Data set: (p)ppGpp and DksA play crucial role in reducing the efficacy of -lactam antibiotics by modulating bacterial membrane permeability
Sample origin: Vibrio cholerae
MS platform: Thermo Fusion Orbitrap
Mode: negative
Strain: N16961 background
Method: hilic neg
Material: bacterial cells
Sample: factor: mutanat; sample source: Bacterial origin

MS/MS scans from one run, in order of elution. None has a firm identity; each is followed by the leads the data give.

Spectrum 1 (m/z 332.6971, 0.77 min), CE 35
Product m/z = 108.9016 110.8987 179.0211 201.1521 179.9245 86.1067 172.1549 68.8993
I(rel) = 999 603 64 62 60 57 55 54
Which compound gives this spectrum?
Likely inorganic or metal-containing ion.

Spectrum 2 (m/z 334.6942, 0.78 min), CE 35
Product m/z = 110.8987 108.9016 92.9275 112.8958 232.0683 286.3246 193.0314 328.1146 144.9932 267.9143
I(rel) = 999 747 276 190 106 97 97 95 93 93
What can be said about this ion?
Likely inorganic or metal-containing ion.

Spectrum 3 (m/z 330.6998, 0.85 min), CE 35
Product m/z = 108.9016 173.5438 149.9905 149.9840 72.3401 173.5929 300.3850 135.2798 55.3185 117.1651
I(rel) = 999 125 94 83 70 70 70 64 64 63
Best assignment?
Likely inorganic or metal-containing ion.
